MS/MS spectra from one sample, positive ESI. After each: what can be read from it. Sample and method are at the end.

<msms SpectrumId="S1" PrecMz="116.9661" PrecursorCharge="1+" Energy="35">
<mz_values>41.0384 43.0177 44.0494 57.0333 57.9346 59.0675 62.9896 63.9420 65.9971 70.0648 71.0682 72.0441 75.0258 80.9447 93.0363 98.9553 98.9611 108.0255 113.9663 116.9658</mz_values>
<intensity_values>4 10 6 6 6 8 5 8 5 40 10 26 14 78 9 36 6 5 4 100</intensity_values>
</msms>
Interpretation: Reads as inorganic or metal-containing ion. This scan alone may not settle the call. Estimated probability 0.78. Retention time: 5.6 min.

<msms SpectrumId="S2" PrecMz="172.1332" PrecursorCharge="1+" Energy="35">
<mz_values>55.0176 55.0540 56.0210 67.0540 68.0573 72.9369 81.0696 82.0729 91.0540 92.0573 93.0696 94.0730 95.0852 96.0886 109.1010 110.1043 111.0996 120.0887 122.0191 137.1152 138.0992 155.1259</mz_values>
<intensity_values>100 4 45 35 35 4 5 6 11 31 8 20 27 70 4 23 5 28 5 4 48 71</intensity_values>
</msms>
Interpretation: Composition C9H18NO2+; not identified further. Much of the strong signal is not assigned to this ion. Retention time: 5.9 min.

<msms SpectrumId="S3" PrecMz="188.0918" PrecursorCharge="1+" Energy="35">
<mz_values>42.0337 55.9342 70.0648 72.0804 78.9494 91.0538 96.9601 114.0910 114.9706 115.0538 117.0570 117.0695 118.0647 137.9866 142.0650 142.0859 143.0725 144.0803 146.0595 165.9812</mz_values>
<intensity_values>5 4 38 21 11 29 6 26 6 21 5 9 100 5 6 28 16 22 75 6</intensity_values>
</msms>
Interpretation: Tentative composition C8H14NO4+. The spectrum may be mixed. Retention time: 5.9 min.

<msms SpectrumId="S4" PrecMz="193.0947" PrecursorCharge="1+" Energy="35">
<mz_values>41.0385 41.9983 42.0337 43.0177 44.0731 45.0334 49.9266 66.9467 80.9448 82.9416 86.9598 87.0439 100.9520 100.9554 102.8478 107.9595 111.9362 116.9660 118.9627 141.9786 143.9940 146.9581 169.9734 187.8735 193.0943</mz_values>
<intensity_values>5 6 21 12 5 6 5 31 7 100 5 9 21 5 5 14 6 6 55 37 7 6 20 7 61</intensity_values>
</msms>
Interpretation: Composition C8H14N2NaO2+; not identified further. Another ion of the same compound would help confirm this. Much of the strong signal is not assigned to this ion. Retention time: 6.0 min.

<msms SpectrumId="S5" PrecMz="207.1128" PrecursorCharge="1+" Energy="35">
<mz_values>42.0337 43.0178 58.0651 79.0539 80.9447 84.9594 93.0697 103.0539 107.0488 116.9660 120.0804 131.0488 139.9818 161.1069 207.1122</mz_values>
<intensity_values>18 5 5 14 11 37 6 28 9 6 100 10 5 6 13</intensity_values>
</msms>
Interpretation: Low-mass fragments fit 161.1069 C10H13N2+, 120.0804 C8H10N+, 107.0488 C7H7O+, 103.0539 C8H7+, 93.0697 C7H9+, 79.0539 C6H7+, 43.0178 C2H3O+, 42.0337 C2H4N+. Commonly read as 120.0804 (phenylalanine immonium), though other structures fit. Retention time: 6.0 min.

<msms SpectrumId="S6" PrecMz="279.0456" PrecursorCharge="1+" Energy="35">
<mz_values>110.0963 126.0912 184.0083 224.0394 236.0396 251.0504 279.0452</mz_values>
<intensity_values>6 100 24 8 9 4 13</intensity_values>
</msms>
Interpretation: Unassigned. Retention time: 6.0 min.

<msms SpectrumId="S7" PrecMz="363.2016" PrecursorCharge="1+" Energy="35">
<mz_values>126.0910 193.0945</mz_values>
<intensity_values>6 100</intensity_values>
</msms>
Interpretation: [2M+Na]+ of C8H14N2O2; best candidate, uncertain: Levetiracetam, CCC(C(N)=O)N1CCCC1=O. Another ion of the same compound would help confirm this. Estimated probability 0.54. Retention time: 6.0 min.
Annotated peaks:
- 126.0910: C7H12NO+
- 193.0945: C8H14N2NaO2+ (loss of C8H14N2O2)

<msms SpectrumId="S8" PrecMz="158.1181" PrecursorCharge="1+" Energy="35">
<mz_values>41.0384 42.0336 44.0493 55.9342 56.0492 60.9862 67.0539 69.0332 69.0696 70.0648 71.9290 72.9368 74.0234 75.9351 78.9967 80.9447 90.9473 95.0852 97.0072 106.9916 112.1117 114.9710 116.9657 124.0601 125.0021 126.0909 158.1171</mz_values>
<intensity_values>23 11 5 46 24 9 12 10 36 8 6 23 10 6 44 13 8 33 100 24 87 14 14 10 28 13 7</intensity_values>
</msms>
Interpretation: Composition C8H16NO2+; not identified further. Much of the strong signal is not assigned to this ion. The spectrum may be mixed. Retention time: 6.0 min.

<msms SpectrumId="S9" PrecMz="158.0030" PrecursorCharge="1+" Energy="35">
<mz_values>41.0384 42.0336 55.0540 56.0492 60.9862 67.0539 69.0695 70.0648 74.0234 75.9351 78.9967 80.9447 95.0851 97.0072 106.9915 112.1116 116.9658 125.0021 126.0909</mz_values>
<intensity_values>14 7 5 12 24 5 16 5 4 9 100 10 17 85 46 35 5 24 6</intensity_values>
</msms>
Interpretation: Low-mass fragments fit 42.0336 C2H4N+. Retention time: 6.0 min.

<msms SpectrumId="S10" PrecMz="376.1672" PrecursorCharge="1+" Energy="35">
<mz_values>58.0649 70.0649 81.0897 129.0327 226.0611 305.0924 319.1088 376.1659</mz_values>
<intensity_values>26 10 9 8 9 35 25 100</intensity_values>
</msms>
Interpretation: Formula candidates: C20H27NO4P+, score 0.66. The first would be C20H26NO4P as [M+H]+. Under C20H27NO4P+: fragments: 319.1088 C17H20O4P+, 305.0924 C16H18O4P+, 226.0611 C10H13NO3P+, 129.0327 C9H5O+, 70.0649 C4H8N+, 58.0649 C3H8N+. Retention time: 6.0 min.

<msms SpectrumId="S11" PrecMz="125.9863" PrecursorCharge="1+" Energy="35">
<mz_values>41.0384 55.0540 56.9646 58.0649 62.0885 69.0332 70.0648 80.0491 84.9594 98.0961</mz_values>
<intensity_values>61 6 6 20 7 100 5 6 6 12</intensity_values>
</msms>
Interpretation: Unknown. The spectrum may be mixed. Retention time: 6.1 min.

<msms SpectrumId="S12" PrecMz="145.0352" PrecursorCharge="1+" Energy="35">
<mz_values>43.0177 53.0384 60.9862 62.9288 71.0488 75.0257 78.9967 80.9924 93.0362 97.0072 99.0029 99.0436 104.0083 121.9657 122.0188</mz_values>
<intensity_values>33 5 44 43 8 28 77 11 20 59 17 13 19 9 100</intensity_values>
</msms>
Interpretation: Low-mass fragments fit 99.0436 C5H7O2+, 71.0488 C4H7O+, 43.0177 C2H3O+. Retention time: 6.1 min.

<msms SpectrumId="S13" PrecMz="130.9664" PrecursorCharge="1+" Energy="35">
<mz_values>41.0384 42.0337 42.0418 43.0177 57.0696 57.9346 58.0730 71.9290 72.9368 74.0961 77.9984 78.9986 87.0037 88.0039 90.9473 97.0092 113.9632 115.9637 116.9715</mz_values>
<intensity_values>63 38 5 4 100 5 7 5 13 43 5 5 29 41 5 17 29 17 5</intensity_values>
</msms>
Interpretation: Unknown. The spectrum may be mixed. Retention time: 6.1 min.

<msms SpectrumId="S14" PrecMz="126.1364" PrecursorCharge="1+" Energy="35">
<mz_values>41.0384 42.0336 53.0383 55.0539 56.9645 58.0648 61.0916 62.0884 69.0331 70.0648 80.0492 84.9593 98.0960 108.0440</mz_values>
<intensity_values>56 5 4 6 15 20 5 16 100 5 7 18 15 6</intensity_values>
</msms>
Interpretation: Not annotated. The spectrum may be mixed. Retention time: 6.1 min.

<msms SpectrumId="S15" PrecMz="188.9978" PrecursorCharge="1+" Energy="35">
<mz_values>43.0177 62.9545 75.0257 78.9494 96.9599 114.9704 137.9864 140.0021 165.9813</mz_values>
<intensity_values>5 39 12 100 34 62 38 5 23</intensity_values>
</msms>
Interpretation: Reads as inorganic or metal-containing ion. Estimated probability 0.65. Retention time: 6.1 min.

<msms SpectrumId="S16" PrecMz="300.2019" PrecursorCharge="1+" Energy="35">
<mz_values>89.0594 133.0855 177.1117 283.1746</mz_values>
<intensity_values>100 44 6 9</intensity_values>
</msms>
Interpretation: [M+NH4]+ of C12H26O7; best candidate, uncertain: Hexaethylene glycol, OCCOCCOCCOCCOCCOCCO. Class: Organooxygen compounds. Estimated probability 0.52. Retention time: 6.1 min.
Chance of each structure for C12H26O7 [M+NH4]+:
- Hexaethylene glycol, OCCOCCOCCOCCOCCOCCO 0.52
- something else 0.48
Annotated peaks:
- 89.0594: C4H9O2+
- 133.0855: C6H13O3+ (loss of C6H17NO4)
- 283.1746: C12H27O7+ (loss of NH3)

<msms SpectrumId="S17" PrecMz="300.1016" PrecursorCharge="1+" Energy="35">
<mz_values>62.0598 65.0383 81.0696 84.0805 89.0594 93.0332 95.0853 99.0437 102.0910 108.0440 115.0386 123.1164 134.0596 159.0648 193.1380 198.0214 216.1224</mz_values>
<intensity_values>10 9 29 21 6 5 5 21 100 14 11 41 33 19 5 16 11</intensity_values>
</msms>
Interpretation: Ion C12H18N3O4S+, likely [M+H]+ of C12H17N3O4S; structure open. This scan alone may not settle the call. Estimated probability 0.85. The spectrum may be mixed. Retention time: 6.2 min.
Annotated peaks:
- 62.0598: C2H8NO+
- 65.0383: C5H5+
- 81.0696: C6H9+
- 84.0805: C5H10N+
- 89.0594: C4H9O2+
- 93.0332: C6H5O+
- 95.0853: C7H11+
- 99.0437: C5H7O2+
- 102.0910: C5H12NO+ (loss of C7H6N2O3S)
- 108.0440: C6H6NO+ (loss of C6H12N2O3S)
- 115.0386: C5H7O3+ (loss of C7H11N3OS)
- 123.1164: C9H15+ (loss of C3H3N3O4S)
- 134.0596: C8H8NO+ (loss of C4H10N2O3S)
- 159.0648: C7H11O4+ (loss of C5H7N3S)
- 198.0214: C8H8NO3S+ (loss of C4H10N2O)

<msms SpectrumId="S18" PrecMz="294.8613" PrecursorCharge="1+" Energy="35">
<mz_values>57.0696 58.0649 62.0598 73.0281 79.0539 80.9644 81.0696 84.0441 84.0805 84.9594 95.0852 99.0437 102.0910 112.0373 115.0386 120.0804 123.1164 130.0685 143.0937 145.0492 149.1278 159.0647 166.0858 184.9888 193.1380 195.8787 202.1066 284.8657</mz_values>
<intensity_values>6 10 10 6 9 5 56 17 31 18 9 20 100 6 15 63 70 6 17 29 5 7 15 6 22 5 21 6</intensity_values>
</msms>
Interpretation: Low-mass fragments fit 84.0805 C5H10N+, 84.0441 C4H6NO+, 81.0696 C6H9+, 79.0539 C6H7+, 73.0281 C3H5O2+, 62.0598 C2H8NO+, 58.0649 C3H8N+, 57.0696 C4H9+. Commonly read as 84.0805 (lysine or pipecolate immonium), 84.0441 (glutamate or glutamine fragment), though other structures fit. Retention time: 6.2 min.

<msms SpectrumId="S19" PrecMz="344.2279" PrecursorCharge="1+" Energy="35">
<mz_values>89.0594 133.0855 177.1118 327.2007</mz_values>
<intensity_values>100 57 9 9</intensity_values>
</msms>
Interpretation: [M+NH4]+ of C14H30O8; best candidate, uncertain: heptaethylene glycol, OCCOCCOCCOCCOCCOCCOCCO. Class: Organooxygen compounds. Estimated probability 0.51. Retention time: 6.3 min.
Chance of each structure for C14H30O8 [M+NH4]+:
- heptaethylene glycol, OCCOCCOCCOCCOCCOCCOCCO 0.51
- something else 0.49
Annotated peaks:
- 89.0594: C4H9O2+
- 133.0855: C6H13O3+
- 177.1118: C8H17O4+ (loss of C6H17NO4)
- 327.2007: C14H31O8+ (loss of NH3)

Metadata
Sample origin: Homo sapiens
Mass spectrometer: Thermo Orbitrap Fusion Lumos Tribrid
Clinical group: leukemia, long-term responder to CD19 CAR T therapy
Method: reversed-phase positive
Treatment: CD19 CAR T cell therapy
Material: bone marrow serum
Time: day 28 after CAR T infusion
Sample metadata: sample source: Bone marrow serum
Title: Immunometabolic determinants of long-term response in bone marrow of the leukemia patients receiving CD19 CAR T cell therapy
